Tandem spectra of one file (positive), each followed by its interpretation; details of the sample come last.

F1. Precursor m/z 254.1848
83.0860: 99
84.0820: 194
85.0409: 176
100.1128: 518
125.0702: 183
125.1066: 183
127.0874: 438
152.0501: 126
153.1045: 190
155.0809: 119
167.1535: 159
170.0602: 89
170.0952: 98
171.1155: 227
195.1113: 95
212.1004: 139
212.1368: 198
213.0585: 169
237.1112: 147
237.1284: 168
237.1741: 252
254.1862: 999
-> Neutral losses: C3H9N to 195.1113. Fragments with one fitting formula: 125.1066 C7H13N2+, 100.1128 C6H14N+, 83.0860 C6H11+. Retention time: 9 s.

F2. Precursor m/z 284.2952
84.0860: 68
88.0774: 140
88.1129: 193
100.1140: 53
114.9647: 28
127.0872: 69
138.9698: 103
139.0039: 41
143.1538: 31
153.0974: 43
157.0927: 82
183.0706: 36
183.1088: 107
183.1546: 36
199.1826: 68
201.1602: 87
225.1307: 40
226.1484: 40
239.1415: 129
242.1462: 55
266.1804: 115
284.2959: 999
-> Ion formula C18H38NO+; adduct and structure open. Retention time: 226 s.

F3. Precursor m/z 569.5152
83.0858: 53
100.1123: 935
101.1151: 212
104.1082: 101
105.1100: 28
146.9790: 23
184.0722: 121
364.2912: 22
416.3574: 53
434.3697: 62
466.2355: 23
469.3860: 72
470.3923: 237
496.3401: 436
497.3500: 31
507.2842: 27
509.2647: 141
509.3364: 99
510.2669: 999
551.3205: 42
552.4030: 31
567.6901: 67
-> Fragments with one fitting formula: 100.1123 C6H14N+, 83.0858 C6H11+. Retention time: 89 s.

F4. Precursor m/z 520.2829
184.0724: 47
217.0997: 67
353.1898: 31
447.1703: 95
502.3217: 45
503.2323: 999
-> Tentative composition C28H35FN7O2+. A better scan would help confirm this. Much of the strong signal is not assigned to this ion. Retention time: 61 s.

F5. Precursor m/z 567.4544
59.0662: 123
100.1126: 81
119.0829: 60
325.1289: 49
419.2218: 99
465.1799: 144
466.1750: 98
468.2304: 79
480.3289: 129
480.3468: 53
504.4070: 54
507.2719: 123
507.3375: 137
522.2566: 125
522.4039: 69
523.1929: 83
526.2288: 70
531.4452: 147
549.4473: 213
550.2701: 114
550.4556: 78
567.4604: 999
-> Tentative composition C29H63N2O8+. Another ion of the same compound would help confirm this. Retention time: 115 s.

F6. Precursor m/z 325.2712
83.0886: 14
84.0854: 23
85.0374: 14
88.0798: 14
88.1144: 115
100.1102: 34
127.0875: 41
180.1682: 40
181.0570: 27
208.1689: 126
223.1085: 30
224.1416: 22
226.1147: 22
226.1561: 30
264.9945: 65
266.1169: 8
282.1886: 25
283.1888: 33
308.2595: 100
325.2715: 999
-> Ion formula C18H38NaO3+; adduct and structure open. Another ion of the same compound would help confirm this. Retention time: 165 s.

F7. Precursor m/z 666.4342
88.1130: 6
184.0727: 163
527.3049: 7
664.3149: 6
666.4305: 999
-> A weak lead: PC 25:1;O2, C33H64NO10P, [M+H]+. Retention time: 84 s.
Peak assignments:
666.4305 = C33H65NO10P+ (precursor)
184.0727 = C5H15NO4P+

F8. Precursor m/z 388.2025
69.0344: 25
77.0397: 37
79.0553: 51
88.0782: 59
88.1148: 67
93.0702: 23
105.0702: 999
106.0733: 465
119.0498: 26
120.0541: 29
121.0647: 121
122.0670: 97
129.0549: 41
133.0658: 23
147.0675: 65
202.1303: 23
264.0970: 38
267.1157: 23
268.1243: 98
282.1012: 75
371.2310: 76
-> Fragments with one fitting formula: 105.0702 C8H9+, 79.0553 C6H7+. Retention time: 35 s.

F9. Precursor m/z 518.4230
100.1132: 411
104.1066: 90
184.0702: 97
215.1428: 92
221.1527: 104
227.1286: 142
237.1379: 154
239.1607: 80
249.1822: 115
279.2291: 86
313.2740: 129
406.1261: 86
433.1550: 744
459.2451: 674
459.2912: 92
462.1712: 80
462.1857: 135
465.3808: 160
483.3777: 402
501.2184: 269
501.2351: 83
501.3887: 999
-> Fragments with one fitting formula: 104.1066 C5H14NO+. Retention time: 140 s.

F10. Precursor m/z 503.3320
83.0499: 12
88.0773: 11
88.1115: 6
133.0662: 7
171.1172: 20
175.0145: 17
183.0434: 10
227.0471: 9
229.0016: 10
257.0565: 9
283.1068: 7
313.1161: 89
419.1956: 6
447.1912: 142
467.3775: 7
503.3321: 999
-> Tentative composition C28H48NaO6+. Retention time: 120 s.

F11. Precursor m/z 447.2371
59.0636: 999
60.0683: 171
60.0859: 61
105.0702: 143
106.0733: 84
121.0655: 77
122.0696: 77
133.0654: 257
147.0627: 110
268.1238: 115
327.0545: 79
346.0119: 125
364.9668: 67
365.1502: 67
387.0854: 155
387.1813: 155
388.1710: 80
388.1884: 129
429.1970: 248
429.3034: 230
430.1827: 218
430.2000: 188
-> Fragments with one fitting formula: 121.0655 C8H9O+, 105.0702 C8H9+. Retention time: 30 s.

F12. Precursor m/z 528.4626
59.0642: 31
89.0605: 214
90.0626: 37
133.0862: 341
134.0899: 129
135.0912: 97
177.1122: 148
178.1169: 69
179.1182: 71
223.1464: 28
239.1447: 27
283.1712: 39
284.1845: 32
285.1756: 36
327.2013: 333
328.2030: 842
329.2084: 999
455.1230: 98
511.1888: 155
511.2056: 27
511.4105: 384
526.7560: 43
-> Fragments with one fitting formula: 135.0912 C8H11N2+, 89.0605 C4H9O2+. Retention time: 120 s.

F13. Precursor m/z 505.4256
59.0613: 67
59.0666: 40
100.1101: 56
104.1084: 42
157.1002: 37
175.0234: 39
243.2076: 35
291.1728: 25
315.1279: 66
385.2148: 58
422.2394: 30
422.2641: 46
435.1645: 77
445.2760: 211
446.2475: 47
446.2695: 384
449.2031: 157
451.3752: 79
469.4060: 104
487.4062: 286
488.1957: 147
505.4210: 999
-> Neutral losses: 2 H2O to 469.4060. Fragments with one fitting formula: 59.0613 C2H7N2+. Retention time: 117 s.

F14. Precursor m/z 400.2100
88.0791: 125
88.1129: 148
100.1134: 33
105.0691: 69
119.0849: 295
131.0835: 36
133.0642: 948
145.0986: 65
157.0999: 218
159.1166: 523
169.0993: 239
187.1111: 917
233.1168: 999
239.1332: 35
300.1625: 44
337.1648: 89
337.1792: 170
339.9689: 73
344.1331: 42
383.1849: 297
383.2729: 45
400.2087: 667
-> Ranked ion formulas (unconfirmed): C21H31NNaO5+, score 0.21. Neutral losses: NH3 to 383.1849. Fragments with one fitting formula: 159.1166 C12H15+, 119.0849 C9H11+, 88.1129 C5H14N+. Retention time: 61 s.

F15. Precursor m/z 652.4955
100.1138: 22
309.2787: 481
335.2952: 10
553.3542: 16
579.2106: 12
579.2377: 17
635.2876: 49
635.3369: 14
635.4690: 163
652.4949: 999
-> Ranked ion formulas (unconfirmed): C41H66NO5+, score 0.68. Top candidate: [M+NH4]+ of C41H62O5. Under C41H66NO5+: assigned ions: 635.4690 C41H63O5+, 309.2787 C20H37O2+. Neutral losses: NH3 to 635.4690. Retention time: 174 s.

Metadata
Organism: Homo sapiens
Clinical group: healthy control
Material: plasma
Method: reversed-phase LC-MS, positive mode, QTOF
Treatment: peak exercise
Project: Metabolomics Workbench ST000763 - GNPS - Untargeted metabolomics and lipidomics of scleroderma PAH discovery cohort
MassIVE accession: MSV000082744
